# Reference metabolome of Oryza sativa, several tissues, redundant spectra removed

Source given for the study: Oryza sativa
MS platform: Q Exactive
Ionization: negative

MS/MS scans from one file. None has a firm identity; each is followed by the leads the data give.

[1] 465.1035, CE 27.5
59.0137 = 5.20 [C2H3O2-],
65.0031 = 2.40,
71.0136 = 4.20 [C3H3O2-],
107.0135 = 10.10,
114.0196 = 5.00,
123.0449 = 2.20,
125.0240 = 5.60 [C6H5O3-],
150.0323 = 2.30,
151.0035 = 55.52,
151.0396 = 15.60 [C8H7O3-],
173.0717 = 100.00,
178.9984 = 2.40,
181.0502 = 2.30,
285.0403 = 34.30 [C15H9O6-],
335.1255 = 7.00,
433.1238 = 10.50,
465.1010 = 28.10 [C21H21O12- precursor]
-> Ion formula C21H21O12-; adduct and structure open. Class: Flavonoids.

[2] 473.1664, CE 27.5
59.0139 = 7.60 [C2H3O2-],
71.0137 = 4.70 [C3H3O2-],
89.0242 = 5.90 [C3H5O3-],
101.0243 = 3.90 [C4H5O3-],
132.0215 = 1.90,
134.0372 = 20.90 [C8H6O2-•],
135.0660 = 3.50,
149.0607 = 5.40 [C9H9O2-],
160.0164 = 33.59,
175.0399 = 93.60 [C10H7O3-],
193.0503 = 27.00 [C10H9O4-],
235.0618 = 6.00 [C12H11O5-],
473.1664 = 100.00 [C21H29O12- precursor]
-> Tentatively 6-Feruloylglucose 2,3,4-trihydroxy-3-methylbutylglycoside, COc1cc(C=CC(=O)OCC2OC(OCC(O)C(C)(O)CO)C(O)C(O)C2O)ccc1O or a related isomer (C21H30O12, [M-H]-).
Structure candidates for C21H30O12 [M-H]-, most likely first: 6-Feruloylglucose 2,3,4-trihydroxy-3-methylbutylglycoside, COc1cc(C=CC(=O)OCC2OC(OCC(O)C(C)(O)CO)C(O)C(O)C2O)ccc1O, p=7%; COc1cc(C=CC(=O)OCC2OC(OCC(C)(O)C(O)CO)C(O)C(O)C2O)ccc1O (in silico), p=3%; not listed, p=90%

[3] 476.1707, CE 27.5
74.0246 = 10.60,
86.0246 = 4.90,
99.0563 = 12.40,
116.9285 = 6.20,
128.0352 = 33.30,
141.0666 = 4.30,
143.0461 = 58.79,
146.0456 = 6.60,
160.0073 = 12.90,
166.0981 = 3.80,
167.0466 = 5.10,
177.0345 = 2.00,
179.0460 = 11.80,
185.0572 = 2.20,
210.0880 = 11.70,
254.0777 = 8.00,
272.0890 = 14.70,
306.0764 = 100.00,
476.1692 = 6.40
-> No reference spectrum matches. Ranked ion formulas (unconfirmed): C19H30N3O9S- 0.52. Top candidate: [M-H]- of C19H31N3O9S. If C19H30N3O9S-: fragment formulas: 306.0764 C10H16N3O6S-, 272.0890 C10H14N3O6-, 254.0777 C10H12N3O5-, 210.0880 C9H12N3O3-, 179.0460 C8H7N2O3-, 167.0466 C7H7N2O3-, 160.0073 C5H6NO3S-, 146.0456 C5H8NO4-, 143.0461 C5H7N2O3-, 141.0666 C6H9N2O2-, 128.0352 C5H6NO3-, 99.0563 C4H7N2O-, 86.0246 C3H4NO2-, 74.0246 C2H4NO2-.

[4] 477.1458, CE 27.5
59.0137 = 2.40,
75.0086 = 15.70 [C2H3O3-],
89.0242 = 4.00 [C3H5O3-],
117.0191 = 2.20,
133.0141 = 4.20 [C4H5O5-],
135.0297 = 100.00 [C4H7O5-]
-> Tentative composition C16H29O16-.

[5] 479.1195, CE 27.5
59.0139 = 7.30 [C2H3O2-],
63.0239 = 1.90 [C5H3-],
65.0032 = 2.40 [C4HO-],
71.0137 = 1.90 [C3H3O2-],
83.0137 = 6.70 [C4H3O2-],
101.0242 = 1.80 [C4H5O3-],
107.0137 = 10.00,
123.0086 = 1.50,
125.0241 = 9.00 [C6H5O3-],
137.0242 = 4.10 [C7H5O3-],
151.0036 = 32.30,
152.0113 = 36.50 [C7H4O4-•],
165.0550 = 5.10 [C9H9O3-],
169.0141 = 1.40,
178.9986 = 34.79,
179.0337 = 1.60,
180.0065 = 13.50,
243.1236 = 1.40,
284.0329 = 32.01 [C15H8O6-•],
289.0727 = 3.90 [C15H13O6-],
299.0562 = 45.00 [C16H11O6-],
479.1190 = 100.00 [C22H23O12- precursor]
-> Tentatively COc1cc(C2Oc3cc(O)cc(O)c3C(=O)C2OC2OC(CO)C(O)C(O)C2O)ccc1O or a related isomer (C22H24O12, [M-H]-).
Structure candidates for C22H24O12 [M-H]-, most likely first: COc1cc(C2Oc3cc(O)cc(O)c3C(=O)C2OC2OC(CO)C(O)C(O)C2O)ccc1O, p=39%; not listed, p=61%

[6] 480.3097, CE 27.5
78.9589 = 9.70 [O3P-],
152.9957 = 2.80,
168.0426 = 3.40,
224.0692 = 7.50 [C7H15NO5P-],
255.2328 = 100.00 [C16H31O2-],
281.2481 = 4.60 [C18H33O2-],
282.2520 = 5.80,
283.2545 = 8.90,
480.3085 = 54.88 [C23H47NO7P- precursor]
-> Ion C23H47NO7P-, likely [M-H]- of C23H48NO7P; structure open.
Structure candidates for C23H48NO7P [M-H]-, most likely first: CCCCCCCCCCCCCCCC(=O)OCC(O)COP(=O)(O)OCCN(C)C, p=19%; CCCCCCCCCCCCCCCC(=O)OC(COCC)COP(=O)(O)OCCN, p=3%; not listed, p=78%

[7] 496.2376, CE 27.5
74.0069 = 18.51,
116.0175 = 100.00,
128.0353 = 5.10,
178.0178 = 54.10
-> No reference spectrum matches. Ranked ion formulas (unconfirmed): C25H38NO7S- 0.83. Top candidate: [M-H]- of C25H39NO7S. If C25H38NO7S-: main product ions: 178.0178 C5H8NO4S-, 128.0353 C5H6NO3-, 116.0175 C4H6NOS-, 74.0069 C2H4NS-.

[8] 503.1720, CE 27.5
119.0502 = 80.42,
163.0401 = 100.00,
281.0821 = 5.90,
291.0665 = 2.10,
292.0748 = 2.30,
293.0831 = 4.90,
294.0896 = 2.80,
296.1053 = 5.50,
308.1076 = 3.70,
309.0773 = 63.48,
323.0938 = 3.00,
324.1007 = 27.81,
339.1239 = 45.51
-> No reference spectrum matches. Ranked ion formulas (unconfirmed): C29H27O8- 0.32.
